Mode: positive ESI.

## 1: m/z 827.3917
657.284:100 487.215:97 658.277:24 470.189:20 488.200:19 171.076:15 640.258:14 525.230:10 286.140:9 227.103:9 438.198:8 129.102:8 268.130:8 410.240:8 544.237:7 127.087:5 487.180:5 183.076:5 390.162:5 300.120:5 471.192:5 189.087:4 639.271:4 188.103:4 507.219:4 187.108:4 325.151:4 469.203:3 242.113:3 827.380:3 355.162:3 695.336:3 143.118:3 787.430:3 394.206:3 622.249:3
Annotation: Fragments with one fitting formula: 171.076 C7H11N2O3+, 127.087 C6H11N2O+. Elutes at 1.7 min.

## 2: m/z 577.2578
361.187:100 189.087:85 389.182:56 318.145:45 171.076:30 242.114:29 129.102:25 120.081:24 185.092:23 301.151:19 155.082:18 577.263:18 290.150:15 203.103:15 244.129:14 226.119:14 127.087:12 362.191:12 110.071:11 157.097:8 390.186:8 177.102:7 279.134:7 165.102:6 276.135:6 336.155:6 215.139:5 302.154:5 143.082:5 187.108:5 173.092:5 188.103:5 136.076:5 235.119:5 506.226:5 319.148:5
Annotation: Fragments with one fitting formula: 173.092 C7H13N2O3+, 171.076 C7H11N2O3+, 165.102 C9H13N2O+, 157.097 C7H13N2O2+, 155.082 C7H11N2O2+, 143.082 C6H11N2O2+, 127.087 C6H11N2O+, 110.071 C5H8N3+. Elutes at 1.7 min.

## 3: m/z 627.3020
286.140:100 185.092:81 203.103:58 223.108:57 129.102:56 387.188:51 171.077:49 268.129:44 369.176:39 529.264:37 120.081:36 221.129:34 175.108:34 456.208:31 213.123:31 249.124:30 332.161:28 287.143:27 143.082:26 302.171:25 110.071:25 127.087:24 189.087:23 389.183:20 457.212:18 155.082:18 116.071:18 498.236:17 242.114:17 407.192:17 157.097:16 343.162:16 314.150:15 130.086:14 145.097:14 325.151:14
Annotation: Fragments with one fitting formula: 171.077 C7H11N2O3+, 157.097 C7H13N2O2+, 155.082 C7H11N2O2+, 145.097 C6H13N2O2+, 143.082 C6H11N2O2+, 130.086 C6H12NO2+, 127.087 C6H11N2O+, 116.071 C5H10NO2+, 110.071 C5H8N3+. Often a marker: 110.071 (histidine immonium); isomers are possible. Elutes at 1.8 min.

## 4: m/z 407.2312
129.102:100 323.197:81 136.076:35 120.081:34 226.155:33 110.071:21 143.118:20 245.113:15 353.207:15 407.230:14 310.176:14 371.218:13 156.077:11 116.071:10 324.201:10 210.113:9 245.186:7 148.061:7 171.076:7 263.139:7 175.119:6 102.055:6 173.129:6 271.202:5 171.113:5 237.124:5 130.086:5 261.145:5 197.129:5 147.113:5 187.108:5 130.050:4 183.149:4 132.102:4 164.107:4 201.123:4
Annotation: Fragments with one fitting formula: 173.129 C8H17N2O2+, 171.113 C8H15N2O2+, 171.076 C7H11N2O3+, 156.077 C6H10N3O2+, 148.061 C5H10NO4+, 143.118 C7H15N2O+, 136.076 C8H10NO+, 116.071 C5H10NO2+, 110.071 C5H8N3+, 102.055 C4H8NO2+. Often a marker: 136.076 (tyrosine immonium), 110.071 (histidine immonium); isomers are possible. Elutes at 2.2 min.

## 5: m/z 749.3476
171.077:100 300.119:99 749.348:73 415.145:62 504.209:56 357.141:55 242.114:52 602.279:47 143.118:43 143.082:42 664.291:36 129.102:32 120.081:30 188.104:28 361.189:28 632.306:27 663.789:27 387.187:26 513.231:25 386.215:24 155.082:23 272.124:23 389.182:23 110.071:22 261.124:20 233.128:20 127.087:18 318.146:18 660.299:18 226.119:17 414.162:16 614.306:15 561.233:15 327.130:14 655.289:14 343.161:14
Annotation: Ion C33H49N8O12+, likely [M+H]+ of C33H48N8O12; structure open. This scan alone may not settle the call. Elutes at 2.2 min.
Peak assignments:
- 749.348: precursor
- 660.299: C30H42N7O10+
- 602.279: C24H40N7O11+
- 513.231: C21H33N6O9+
- 415.145: C16H23N4O9+
- 361.189: C19H21N8+
- 272.124: C11H18N3O5+
- 261.124: C14H17N2O3+
- 242.114: C10H16N3O4+
- 233.128: C13H17N2O2+
- 226.119: C10H16N3O3+
- 188.104: C7H14N3O3+
- 171.077: C7H11N2O3+
- 155.082: C7H11N2O2+
- 143.118: C7H15N2O+
- 143.082: C6H11N2O2+
- 127.087: C6H11N2O+
- 110.071: C5H8N3+

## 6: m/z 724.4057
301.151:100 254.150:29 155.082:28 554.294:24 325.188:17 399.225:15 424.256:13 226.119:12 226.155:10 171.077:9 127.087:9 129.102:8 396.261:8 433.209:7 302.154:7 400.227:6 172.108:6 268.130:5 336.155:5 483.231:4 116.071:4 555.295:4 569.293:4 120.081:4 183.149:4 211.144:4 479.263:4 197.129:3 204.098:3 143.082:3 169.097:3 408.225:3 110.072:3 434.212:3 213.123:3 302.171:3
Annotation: Fragments with one fitting formula: 172.108 C7H14N3O2+, 171.077 C7H11N2O3+, 155.082 C7H11N2O2+, 127.087 C6H11N2O+. Elutes at 2.4 min.

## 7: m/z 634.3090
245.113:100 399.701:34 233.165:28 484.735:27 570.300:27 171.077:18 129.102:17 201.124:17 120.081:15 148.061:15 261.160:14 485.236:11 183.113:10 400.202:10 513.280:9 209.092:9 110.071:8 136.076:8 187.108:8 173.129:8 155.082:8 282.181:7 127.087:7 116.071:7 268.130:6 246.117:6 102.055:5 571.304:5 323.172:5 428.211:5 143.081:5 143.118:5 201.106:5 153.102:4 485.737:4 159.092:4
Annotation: Ion C30H44N5O10+, likely [M+H]+ of C30H43N5O10; structure open. This scan alone may not settle the call. Elutes at 2.5 min.
Peak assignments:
- 485.236: C22H35N3O9+•
- 282.181: C14H24N3O3+
- 268.130: C12H18N3O4+
- 261.160: C15H21N2O2+
- 245.113: C10H17N2O5+
- 233.165: C14H21N2O+
- 209.092: C10H13N2O3+
- 201.124: C9H17N2O3+
- 187.108: C8H15N2O3+
- 183.113: C9H15N2O2+
- 173.129: C8H17N2O2+
- 171.077: C7H11N2O3+
- 159.092: C10H11N2+
- 155.082: C7H11N2O2+
- 153.102: C8H13N2O+
- 148.061: C5H10NO4+
- 143.118: C7H15N2O+
- 143.081: C6H11N2O2+
- 136.076: C8H10NO+
- 127.087: C6H11N2O+
- 116.071: C5H10NO2+
- 110.071: C5H8N3+
- 102.055: C4H8NO2+

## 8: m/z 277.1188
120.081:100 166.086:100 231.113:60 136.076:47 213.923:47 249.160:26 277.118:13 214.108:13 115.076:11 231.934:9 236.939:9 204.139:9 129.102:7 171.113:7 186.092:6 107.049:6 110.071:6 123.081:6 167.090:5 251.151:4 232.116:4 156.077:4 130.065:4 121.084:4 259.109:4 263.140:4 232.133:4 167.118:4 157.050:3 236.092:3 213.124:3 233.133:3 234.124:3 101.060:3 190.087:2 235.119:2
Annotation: Ion C14H17N2O4+, likely [M+H]+ of C14H16N2O4; structure open. Class: Carboxylic acids and derivatives. Elutes at 2.6 min.
Peak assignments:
- 277.118: precursor
- 231.113: C13H15N2O2+
- 186.092: C12H12NO+
- 166.086: C9H12NO2+
- 136.076: C8H10NO+
- 123.081: C8H11O+
- 115.076: C6H11O2+
- 107.049: C7H7O+

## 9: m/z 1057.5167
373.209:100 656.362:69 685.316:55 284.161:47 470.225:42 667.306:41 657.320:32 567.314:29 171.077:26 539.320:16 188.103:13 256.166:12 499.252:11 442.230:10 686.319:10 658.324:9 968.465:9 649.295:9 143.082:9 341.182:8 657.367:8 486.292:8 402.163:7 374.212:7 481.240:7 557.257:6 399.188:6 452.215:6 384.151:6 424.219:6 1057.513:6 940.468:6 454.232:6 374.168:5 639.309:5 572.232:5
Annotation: Fragments with one fitting formula: 171.077 C7H11N2O3+, 143.082 C6H11N2O2+. Elutes at 2.7 min.

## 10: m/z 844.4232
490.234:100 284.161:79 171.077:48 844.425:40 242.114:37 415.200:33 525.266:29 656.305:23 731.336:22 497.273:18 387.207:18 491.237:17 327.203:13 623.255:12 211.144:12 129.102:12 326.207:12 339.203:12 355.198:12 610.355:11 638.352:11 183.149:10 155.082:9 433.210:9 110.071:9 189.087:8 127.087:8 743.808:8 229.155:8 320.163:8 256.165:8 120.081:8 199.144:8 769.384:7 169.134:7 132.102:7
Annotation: Fragments with one fitting formula: 171.077 C7H11N2O3+, 169.134 C9H17N2O+, 155.082 C7H11N2O2+, 132.102 C6H14NO2+, 127.087 C6H11N2O+, 110.071 C5H8N3+. Elutes at 2.8 min.

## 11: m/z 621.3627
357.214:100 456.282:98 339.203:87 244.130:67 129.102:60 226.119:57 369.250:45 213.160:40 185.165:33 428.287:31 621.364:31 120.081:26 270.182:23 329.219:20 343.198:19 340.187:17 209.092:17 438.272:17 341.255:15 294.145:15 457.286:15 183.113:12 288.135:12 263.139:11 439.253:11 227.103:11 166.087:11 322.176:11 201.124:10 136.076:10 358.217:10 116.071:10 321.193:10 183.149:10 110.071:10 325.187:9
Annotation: Fragments with one fitting formula: 136.076 C8H10NO+, 116.071 C5H10NO2+, 110.071 C5H8N3+. Elutes at 2.9 min.

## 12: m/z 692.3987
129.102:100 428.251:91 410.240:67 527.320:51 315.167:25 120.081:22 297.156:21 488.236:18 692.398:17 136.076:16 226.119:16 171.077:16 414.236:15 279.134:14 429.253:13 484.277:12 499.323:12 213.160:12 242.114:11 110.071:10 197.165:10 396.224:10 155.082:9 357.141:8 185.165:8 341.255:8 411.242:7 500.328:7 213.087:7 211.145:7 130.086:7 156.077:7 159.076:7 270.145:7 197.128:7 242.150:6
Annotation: Ion C33H54N7O9+, likely [M+H]+ of C33H53N7O9; structure open. Elutes at 2.9 min.
Peak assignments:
- 692.398: precursor
- 499.323: C23H43N6O6+
- 488.236: C20H34N5O9+
- 484.277: C22H38N5O7+
- 428.251: C19H34N5O6+
- 414.236: C18H32N5O6+
- 357.141: C14H21N4O7+
- 341.255: C17H33N4O3+
- 315.167: C13H23N4O5+
- 297.156: C13H21N4O4+
- 279.134: C14H19N2O4+
- 270.145: C12H20N3O4+
- 242.150: C11H20N3O3+
- 242.114: C10H16N3O4+
- 226.119: C10H16N3O3+
- 213.160: C11H21N2O2+
- 213.087: C9H13N2O4+
- 211.145: C11H19N2O2+
- 197.165: C11H21N2O+
- 197.128: C10H17N2O2+
- 185.165: C10H21N2O+
- 171.077: C7H11N2O3+
- 159.076: C6H11N2O3+
- 156.077: C6H10N3O2+
- 155.082: C7H11N2O2+
- 136.076: C8H10NO+
- 130.086: C6H12NO2+
- 110.071: C5H8N3+

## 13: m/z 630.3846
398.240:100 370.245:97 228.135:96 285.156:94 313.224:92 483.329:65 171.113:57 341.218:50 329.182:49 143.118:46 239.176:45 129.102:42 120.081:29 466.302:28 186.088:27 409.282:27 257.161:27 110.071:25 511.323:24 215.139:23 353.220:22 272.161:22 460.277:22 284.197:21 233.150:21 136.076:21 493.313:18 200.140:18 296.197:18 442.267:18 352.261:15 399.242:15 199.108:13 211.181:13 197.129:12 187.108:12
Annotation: Ion C28H52N7O9+, likely [M+H]+ of C28H51N7O9; structure open. This scan alone may not settle the call. Elutes at 3.1 min.
Peak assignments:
- 511.323: C24H43N6O6+
- 460.277: C20H38N5O7+
- 442.267: C20H36N5O6+
- 313.224: C15H29N4O3+
- 296.197: C15H26N3O3+
- 285.156: C12H21N4O4+
- 284.197: C14H26N3O3+
- 272.161: C12H22N3O4+
- 257.161: C11H21N4O3+
- 239.176: C13H23N2O2+
- 233.150: C10H21N2O4+
- 228.135: C10H18N3O3+
- 215.139: C10H19N2O3+
- 211.181: C12H23N2O+
- 200.140: C9H18N3O2+
- 199.108: C9H15N2O3+
- 197.129: C10H17N2O2+
- 187.108: C8H15N2O3+
- 186.088: C7H12N3O3+
- 171.113: C8H15N2O2+
- 143.118: C7H15N2O+
- 136.076: C8H10NO+
- 110.071: C5H8N3+

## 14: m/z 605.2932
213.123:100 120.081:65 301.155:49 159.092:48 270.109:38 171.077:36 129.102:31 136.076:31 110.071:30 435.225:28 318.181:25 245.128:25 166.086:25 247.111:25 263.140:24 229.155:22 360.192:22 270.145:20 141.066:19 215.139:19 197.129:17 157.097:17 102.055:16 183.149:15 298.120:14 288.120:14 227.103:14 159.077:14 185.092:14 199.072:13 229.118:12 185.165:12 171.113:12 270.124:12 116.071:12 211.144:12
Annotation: Fragments with one fitting formula: 171.113 C8H15N2O2+, 171.077 C7H11N2O3+, 159.092 C10H11N2+, 159.077 C6H11N2O3+, 157.097 C7H13N2O2+, 141.066 C6H9N2O2+, 136.076 C8H10NO+, 116.071 C5H10NO2+, 110.071 C5H8N3+, 102.055 C4H8NO2+. Often a marker: 159.092 (tryptophan immonium), 136.076 (tyrosine immonium), 110.071 (histidine immonium); isomers are possible. Formula candidates: C28H41N6O9+ 0.14. Elutes at 3.2 min.

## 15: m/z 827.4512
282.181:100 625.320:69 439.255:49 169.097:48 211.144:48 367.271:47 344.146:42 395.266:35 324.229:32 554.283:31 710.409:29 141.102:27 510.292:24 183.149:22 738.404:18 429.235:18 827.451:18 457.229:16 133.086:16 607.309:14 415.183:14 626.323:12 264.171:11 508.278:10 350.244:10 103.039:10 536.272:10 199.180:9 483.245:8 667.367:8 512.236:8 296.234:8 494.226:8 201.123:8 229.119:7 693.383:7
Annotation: Fragments with one fitting formula: 169.097 C8H13N2O2+, 141.102 C7H13N2O+, 133.086 C6H13O3+, 103.039 C4H7O3+. Often a marker: 133.086 (polyethylene glycol unit); isomers are possible. Elutes at 3.4 min.

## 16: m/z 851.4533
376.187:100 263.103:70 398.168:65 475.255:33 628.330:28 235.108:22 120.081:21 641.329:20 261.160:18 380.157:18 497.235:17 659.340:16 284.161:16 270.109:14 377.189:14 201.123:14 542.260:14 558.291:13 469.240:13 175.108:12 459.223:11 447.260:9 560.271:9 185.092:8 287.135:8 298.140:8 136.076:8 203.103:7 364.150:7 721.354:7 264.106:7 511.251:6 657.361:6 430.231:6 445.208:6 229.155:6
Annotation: Fragments with one fitting formula: 136.076 C8H10NO+. Elutes at 3.4 min.

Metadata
Organism or sample type: Pseudomonas sp. OV508
Acquired on: Q Exactive
Medium: R2A
Method: C18 reverse phase, positive mode, Q Exactive
Strain: Pseudomonas sp. OV508
Extract: methanol-water (1:1)
Material: culture supernatant
Data set: Populus trees 153 microbial isolates
Tags: Populus tree, Plant-microbiome
